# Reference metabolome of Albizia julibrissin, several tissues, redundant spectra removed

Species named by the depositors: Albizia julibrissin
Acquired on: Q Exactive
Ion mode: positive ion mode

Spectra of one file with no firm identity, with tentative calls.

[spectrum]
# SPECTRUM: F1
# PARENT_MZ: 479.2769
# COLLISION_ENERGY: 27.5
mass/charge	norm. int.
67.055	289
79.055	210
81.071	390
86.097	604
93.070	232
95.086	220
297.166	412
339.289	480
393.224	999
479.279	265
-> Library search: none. No confident formula. Fragments with one fitting formula: 93.070 C7H9+.

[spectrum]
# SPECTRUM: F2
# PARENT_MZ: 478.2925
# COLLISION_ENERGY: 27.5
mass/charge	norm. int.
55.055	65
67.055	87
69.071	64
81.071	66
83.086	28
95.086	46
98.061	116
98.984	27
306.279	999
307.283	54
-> Likely GP-NAE 18:2, CCCCCC=CCC=CCCCCCCCC(=O)NCCOP(=O)(O)OCC(O)CO or a close isomer (C23H44NO7P, [M+H]+).
Peak assignments: m/z 55.055 C4H7+; m/z 67.055 C5H7+; m/z 69.071 C5H9+; m/z 81.071 C6H9+; m/z 95.086 C7H11+; m/z 98.061 C5H8NO+; m/z 306.279 C20H36NO+
Structure candidates for C23H44NO7P [M+H]+, most likely first: GP-NAE 18:2, CCCCCC=CCC=CCCCCCCCC(=O)NCCOP(=O)(O)OCC(O)CO 0.74; something else 0.26

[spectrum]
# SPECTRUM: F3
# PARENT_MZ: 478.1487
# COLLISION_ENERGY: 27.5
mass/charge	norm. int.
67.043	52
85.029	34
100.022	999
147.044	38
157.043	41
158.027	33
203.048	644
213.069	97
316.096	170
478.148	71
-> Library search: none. Ranked ion formulas (unconfirmed): C18H28N3O10S+ 0.54. Assuming C18H28N3O10S+: peaks explained: 316.096 C12H18N3O5S+, 157.043 C6H9N2OS+, 100.022 C4H6NS+. Mass differences fit C6H10O5 to 316.096.

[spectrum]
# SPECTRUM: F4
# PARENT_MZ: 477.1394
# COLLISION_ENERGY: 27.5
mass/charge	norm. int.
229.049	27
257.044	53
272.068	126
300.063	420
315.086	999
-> Likely cirsimarin, COc1cc2oc(-c3ccc(OC4OC(CO)C(O)C(O)C4O)cc3)cc(=O)c2c(O)c1OC or a close isomer (C23H24O11, [M+H]+). Class: Flavonoids.
Peak assignments: m/z 257.044 C14H9O5+; m/z 272.068 C15H12O5+•; m/z 300.063 C16H12O6+•; m/z 315.086 C17H15O6+

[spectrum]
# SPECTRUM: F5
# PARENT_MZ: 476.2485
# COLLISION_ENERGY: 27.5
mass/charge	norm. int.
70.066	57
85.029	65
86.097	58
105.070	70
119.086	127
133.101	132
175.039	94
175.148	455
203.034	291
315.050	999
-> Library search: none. No confident formula. Fragments with one fitting formula: 133.101 C10H13+, 119.086 C9H11+, 105.070 C8H9+, 85.029 C4H5O2+.

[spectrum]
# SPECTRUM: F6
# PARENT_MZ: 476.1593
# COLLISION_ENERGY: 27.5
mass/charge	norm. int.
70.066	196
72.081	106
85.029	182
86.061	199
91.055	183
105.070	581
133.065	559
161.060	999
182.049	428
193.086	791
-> Best ion formula, uncertain: C20H30NO10S+.
Peak assignments: m/z 70.066 C4H8N+; m/z 72.081 C4H10N+; m/z 85.029 C4H5O2+; m/z 86.061 C4H8NO+; m/z 91.055 C7H7+; m/z 105.070 C8H9+; m/z 133.065 C9H9O+; m/z 161.060 C10H9O2+; m/z 193.086 C11H13O3+

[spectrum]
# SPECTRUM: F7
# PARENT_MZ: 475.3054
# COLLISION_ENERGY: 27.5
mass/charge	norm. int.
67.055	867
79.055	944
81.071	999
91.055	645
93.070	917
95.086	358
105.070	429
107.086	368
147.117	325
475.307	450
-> Best ion formula, uncertain: C28H43O6+.
Peak assignments: m/z 67.055 C5H7+; m/z 79.055 C6H7+; m/z 81.071 C6H9+; m/z 91.055 C7H7+; m/z 93.070 C7H9+; m/z 95.086 C7H11+; m/z 105.070 C8H9+; m/z 107.086 C8H11+; m/z 147.117 C11H15+; m/z 475.307 precursor

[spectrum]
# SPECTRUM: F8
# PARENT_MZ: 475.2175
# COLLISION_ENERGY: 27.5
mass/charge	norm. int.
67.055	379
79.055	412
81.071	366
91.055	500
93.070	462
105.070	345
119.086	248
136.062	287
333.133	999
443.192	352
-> Best ion formula, uncertain: C22H35O11+. This spectrum alone may not be enough to confirm it.
Peak assignments: m/z 67.055 C5H7+; m/z 79.055 C6H7+; m/z 81.071 C6H9+; m/z 91.055 C7H7+; m/z 93.070 C7H9+; m/z 105.070 C8H9+; m/z 119.086 C9H11+; m/z 443.192 C21H31O10+

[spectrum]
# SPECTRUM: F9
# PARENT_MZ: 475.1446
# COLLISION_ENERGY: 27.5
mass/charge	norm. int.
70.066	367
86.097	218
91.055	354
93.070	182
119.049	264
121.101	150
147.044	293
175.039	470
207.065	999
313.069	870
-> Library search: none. No confident formula. Fragments with one fitting formula: 121.101 C9H13+, 93.070 C7H9+, 91.055 C7H7+, 86.097 C5H12N+.

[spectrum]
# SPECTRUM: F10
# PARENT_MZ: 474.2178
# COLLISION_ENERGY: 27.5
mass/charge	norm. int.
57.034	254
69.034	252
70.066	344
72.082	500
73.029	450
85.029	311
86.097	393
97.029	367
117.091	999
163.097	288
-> Best ion formula, uncertain: C18H36NO13+.
Peak assignments: m/z 57.034 C3H5O+; m/z 69.034 C4H5O+; m/z 73.029 C3H5O2+; m/z 85.029 C4H5O2+; m/z 97.029 C5H5O2+; m/z 117.091 C6H13O2+; m/z 163.097 C7H15O4+

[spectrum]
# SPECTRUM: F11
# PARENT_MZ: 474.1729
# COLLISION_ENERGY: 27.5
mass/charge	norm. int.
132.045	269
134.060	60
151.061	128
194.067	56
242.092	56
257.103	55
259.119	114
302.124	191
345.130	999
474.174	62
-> Likely Folinic acid, Nc1nc(=O)c2c([nH]1)NCC(CNc1ccc(C(=O)NC(CCC(=O)O)C(=O)O)cc1)N2C=O (C20H23N7O7, [M+H]+).
Peak assignments: m/z 132.045 C8H6NO+; m/z 134.060 C8H8NO+; m/z 151.061 C6H7N4O+; m/z 194.067 C7H8N5O2+ (*C1CNc2[nH]c(N)nc(=O)c2N1C=O); m/z 242.092 C13H12N3O2+; m/z 257.103 C13H13N4O2+; m/z 259.119 C13H15N4O2+; m/z 345.130 C15H17N6O4+; m/z 474.174 precursor
Structure candidates for C20H23N7O7 [M+H]+, most likely first: Folinic acid, Nc1nc(=O)c2c([nH]1)NCC(CNc1ccc(C(=O)NC(CCC(=O)O)C(=O)O)cc1)N2C=O 0.71; something else 0.29

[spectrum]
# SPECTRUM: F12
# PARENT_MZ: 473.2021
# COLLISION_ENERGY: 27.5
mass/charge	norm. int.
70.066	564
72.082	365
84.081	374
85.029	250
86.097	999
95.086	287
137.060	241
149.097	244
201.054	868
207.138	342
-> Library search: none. No confident formula. Mass differences fit C12H20O10 to 149.097. Fragments with one fitting formula: 149.097 C10H13O+, 95.086 C7H11+.

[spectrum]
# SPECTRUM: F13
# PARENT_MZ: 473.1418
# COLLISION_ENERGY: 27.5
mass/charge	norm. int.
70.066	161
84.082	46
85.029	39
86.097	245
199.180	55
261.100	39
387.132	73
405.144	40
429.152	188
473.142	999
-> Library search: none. No confident formula. Mass differences fit CO2 to 429.152. Fragments with one fitting formula: 85.029 C4H5O2+.

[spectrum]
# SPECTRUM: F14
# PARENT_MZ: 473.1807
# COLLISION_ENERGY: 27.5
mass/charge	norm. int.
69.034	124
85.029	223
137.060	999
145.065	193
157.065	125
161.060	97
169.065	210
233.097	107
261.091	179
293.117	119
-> [M+H-H2O]+ of C25H30O10; a weak lead is COc1cc(C2Oc3ccc(C=CCOC4OC(CO)C(O)C(O)C4O)cc3C2CO)ccc1O or something close to it.
Peak assignments: m/z 69.034 C4H5O+; m/z 85.029 C4H5O2+; m/z 137.060 C8H9O2+; m/z 145.065 C10H9O+; m/z 157.065 C11H9O+; m/z 161.060 C10H9O2+; m/z 169.065 C12H9O+; m/z 233.097 C17H13O+; m/z 261.091 C18H13O2+; m/z 293.117 C19H17O3+
Structure candidates for C25H30O10 [M+H-H2O]+, most likely first: COc1cc(C2Oc3ccc(C=CCOC4OC(CO)C(O)C(O)C4O)cc3C2CO)ccc1O 0.33; something else 0.67

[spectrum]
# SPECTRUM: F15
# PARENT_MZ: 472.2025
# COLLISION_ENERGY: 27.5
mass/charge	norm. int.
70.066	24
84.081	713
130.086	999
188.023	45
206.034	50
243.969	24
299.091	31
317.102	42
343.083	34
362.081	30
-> Best ion formula, uncertain: C18H34NO13+.
Peak assignments: m/z 84.081 C5H10N+; m/z 130.086 C6H12NO2+

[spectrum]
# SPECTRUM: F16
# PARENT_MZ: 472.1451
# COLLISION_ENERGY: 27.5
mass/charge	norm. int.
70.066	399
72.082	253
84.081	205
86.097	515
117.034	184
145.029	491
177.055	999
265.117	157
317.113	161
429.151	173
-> Best ion formula, uncertain: C20H26NO12+.
Peak assignments: m/z 117.034 C8H5O+; m/z 145.029 C9H5O2+; m/z 177.055 C10H9O3+

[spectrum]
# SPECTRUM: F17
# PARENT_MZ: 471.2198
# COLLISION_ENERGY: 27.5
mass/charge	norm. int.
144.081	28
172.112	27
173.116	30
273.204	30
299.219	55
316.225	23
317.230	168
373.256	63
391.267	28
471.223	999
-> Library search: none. No confident formula. Fragments with one fitting formula: 172.112 C12H14N+, 144.081 C10H10N+.

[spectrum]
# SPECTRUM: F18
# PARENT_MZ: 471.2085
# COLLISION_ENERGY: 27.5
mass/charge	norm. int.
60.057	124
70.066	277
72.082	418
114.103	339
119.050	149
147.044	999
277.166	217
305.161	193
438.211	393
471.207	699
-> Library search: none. No confident formula. Fragments with one fitting formula: 114.103 C5H12N3+.

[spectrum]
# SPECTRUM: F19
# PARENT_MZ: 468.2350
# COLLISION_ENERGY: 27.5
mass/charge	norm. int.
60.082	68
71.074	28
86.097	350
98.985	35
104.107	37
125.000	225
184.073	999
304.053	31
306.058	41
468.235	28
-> Tentatively the lipid LPC 12:2;O2 (C20H38NO9P, [M+H]+).
Peak assignments: m/z 60.082 C3H10N+; m/z 86.097 C5H12N+; m/z 125.000 C2H6O4P+; m/z 184.073 C5H15NO4P+; m/z 468.235 precursor

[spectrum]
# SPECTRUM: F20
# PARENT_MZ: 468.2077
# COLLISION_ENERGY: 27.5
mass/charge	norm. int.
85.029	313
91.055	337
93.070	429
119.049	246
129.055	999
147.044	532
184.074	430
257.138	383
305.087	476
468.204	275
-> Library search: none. No confident formula. Fragments with one fitting formula: 129.055 C6H9O3+, 93.070 C7H9+, 85.029 C4H5O2+.

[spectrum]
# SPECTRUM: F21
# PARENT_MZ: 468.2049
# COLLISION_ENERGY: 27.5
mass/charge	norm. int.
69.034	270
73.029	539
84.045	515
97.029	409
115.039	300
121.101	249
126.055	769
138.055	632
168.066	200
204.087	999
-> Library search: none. Ranked ion formulas (unconfirmed): C23H34NO7S+ 0.31; C17H35NNaO12+ 0.17. Fragments with one fitting formula: 168.066 C8H10NO3+, 138.055 C7H8NO2+, 126.055 C6H8NO2+, 121.101 C9H13+, 115.039 C5H7O3+, 97.029 C5H5O2+.

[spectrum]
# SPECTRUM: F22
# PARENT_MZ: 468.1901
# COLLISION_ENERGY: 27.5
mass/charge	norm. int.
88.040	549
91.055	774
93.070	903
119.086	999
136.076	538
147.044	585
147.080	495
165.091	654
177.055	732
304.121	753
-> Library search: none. Ranked ion formulas (unconfirmed): C19H34NO10S+ 0.13. Fragments with one fitting formula: 165.091 C10H13O2+, 136.076 C8H10NO+, 119.086 C9H11+, 93.070 C7H9+, 91.055 C7H7+, 88.040 C3H6NO2+.

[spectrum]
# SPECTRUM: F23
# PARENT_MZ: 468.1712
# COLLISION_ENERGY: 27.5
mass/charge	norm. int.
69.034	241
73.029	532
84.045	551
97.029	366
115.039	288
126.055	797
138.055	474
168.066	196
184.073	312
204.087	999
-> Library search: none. No confident formula. Fragments with one fitting formula: 168.066 C8H10NO3+, 138.055 C7H8NO2+, 126.055 C6H8NO2+, 115.039 C5H7O3+, 97.029 C5H5O2+.

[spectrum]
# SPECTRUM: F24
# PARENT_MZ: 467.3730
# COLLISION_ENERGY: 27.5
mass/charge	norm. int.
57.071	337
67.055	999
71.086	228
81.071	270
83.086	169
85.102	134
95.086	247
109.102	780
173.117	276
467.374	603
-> Best ion formula, uncertain: C28H51O5+.
Peak assignments: m/z 57.071 C4H9+; m/z 67.055 C5H7+; m/z 71.086 C5H11+; m/z 81.071 C6H9+; m/z 83.086 C6H11+; m/z 85.102 C6H13+; m/z 95.086 C7H11+; m/z 109.102 C8H13+; m/z 173.117 C9H17O3+; m/z 467.374 precursor

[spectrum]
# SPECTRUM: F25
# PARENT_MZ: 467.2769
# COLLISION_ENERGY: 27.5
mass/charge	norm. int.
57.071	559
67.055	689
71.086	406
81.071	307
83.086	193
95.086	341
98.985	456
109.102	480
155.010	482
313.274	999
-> Best ion formula, uncertain: C22H44O8P+.
Peak assignments: m/z 57.071 C4H9+; m/z 67.055 C5H7+; m/z 71.086 C5H11+; m/z 81.071 C6H9+; m/z 83.086 C6H11+; m/z 95.086 C7H11+; m/z 98.985 H4O4P+; m/z 109.102 C8H13+; m/z 155.010 C3H8O5P+; m/z 313.274 C19H37O3+

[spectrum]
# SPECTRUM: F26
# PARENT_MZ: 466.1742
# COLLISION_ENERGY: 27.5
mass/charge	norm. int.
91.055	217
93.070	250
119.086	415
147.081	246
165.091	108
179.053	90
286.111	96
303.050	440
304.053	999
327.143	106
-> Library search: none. No confident formula. Fragments with one fitting formula: 165.091 C10H13O2+, 119.086 C9H11+, 93.070 C7H9+.

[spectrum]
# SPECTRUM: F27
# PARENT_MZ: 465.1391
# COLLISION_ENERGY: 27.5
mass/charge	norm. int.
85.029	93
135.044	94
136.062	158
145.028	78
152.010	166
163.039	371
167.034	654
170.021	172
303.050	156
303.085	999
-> C22H25O11+; most likely C22H24O11 as [M+H]+. No structure assigned. Class: Flavonoids.
Peak assignments: m/z 85.029 C4H5O2+; m/z 135.044 C8H7O2+; m/z 145.028 C9H5O2+; m/z 152.010 C7H4O4+•; m/z 163.039 C9H7O3+; m/z 167.034 C8H7O4+; m/z 170.021 C7H6O5+•; m/z 303.050 C15H11O7+
Structure candidates for C22H24O11 [M+H]+, most likely first: COc1cc(O)c2c(c1)OC(c1ccc(OC3OC(CO)C(O)C(O)C3O)c(O)c1)CC2=O 0.12; something else 0.88

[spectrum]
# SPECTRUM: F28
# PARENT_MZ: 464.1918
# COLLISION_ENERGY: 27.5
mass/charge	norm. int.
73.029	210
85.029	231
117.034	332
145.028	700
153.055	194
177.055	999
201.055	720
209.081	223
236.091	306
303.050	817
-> Best ion formula, uncertain: C23H30NO9+.
Peak assignments: m/z 73.029 C3H5O2+; m/z 85.029 C4H5O2+; m/z 117.034 C8H5O+; m/z 145.028 C9H5O2+; m/z 153.055 C8H9O3+; m/z 177.055 C10H9O3+; m/z 201.055 C12H9O3+; m/z 209.081 C11H13O4+; m/z 236.091 C12H14NO4+; m/z 303.050 C15H11O7+

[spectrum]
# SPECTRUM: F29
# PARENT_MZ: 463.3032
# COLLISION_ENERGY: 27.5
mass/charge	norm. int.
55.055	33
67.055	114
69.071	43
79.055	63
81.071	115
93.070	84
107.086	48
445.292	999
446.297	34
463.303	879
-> C25H44NaO6+; most likely C25H44O6 as [M+Na]+. No structure assigned.
Peak assignments: m/z 67.055 C5H7+; m/z 69.071 C5H9+; m/z 79.055 C6H7+; m/z 81.071 C6H9+; m/z 93.070 C7H9+; m/z 107.086 C8H11+; m/z 445.292 C25H42NaO5+; m/z 463.303 precursor

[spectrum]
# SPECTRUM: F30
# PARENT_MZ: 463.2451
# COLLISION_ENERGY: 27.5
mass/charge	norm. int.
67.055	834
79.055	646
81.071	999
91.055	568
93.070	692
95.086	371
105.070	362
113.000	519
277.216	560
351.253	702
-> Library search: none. No confident formula. Fragments with one fitting formula: 105.070 C8H9+, 95.086 C7H11+, 93.070 C7H9+, 91.055 C7H7+.

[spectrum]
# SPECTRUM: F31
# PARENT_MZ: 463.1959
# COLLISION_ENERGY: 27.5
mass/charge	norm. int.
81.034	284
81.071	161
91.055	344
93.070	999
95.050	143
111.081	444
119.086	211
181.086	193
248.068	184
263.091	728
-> Best ion formula, uncertain: C24H31O9+.
Peak assignments: m/z 81.034 C5H5O+; m/z 81.071 C6H9+; m/z 91.055 C7H7+; m/z 93.070 C7H9+; m/z 95.050 C6H7O+; m/z 111.081 C7H11O+; m/z 119.086 C9H11+; m/z 181.086 C10H13O3+; m/z 248.068 C13H12O5+•; m/z 263.091 C14H15O5+

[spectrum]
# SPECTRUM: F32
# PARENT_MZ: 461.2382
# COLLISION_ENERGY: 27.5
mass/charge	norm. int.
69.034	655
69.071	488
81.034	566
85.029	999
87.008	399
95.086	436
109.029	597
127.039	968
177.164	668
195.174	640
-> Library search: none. No confident formula. Fragments with one fitting formula: 127.039 C6H7O3+, 109.029 C6H5O2+, 95.086 C7H11+.

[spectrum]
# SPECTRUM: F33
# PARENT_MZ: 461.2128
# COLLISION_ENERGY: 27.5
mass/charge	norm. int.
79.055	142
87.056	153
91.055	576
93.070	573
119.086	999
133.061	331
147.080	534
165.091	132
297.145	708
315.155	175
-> C20H33N2O10+; most likely C20H32N2O10 as [M+H]+. No structure assigned.
Peak assignments: m/z 79.055 C6H7+; m/z 87.056 C3H7N2O+; m/z 91.055 C7H7+; m/z 93.070 C7H9+; m/z 119.086 C9H11+; m/z 133.061 C4H9N2O3+; m/z 147.080 C10H11O+; m/z 165.091 C10H13O2+; m/z 297.145 C14H21N2O5+; m/z 315.155 C14H23N2O6+

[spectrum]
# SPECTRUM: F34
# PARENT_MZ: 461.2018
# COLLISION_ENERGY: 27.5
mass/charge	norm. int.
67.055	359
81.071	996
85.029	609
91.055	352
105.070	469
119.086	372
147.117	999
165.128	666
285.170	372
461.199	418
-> Best ion formula, uncertain: C21H33O11+.
Peak assignments: m/z 67.055 C5H7+; m/z 81.071 C6H9+; m/z 85.029 C4H5O2+; m/z 91.055 C7H7+; m/z 105.070 C8H9+; m/z 119.086 C9H11+; m/z 147.117 C11H15+; m/z 165.128 C11H17O+; m/z 285.170 C15H25O5+; m/z 461.199 precursor
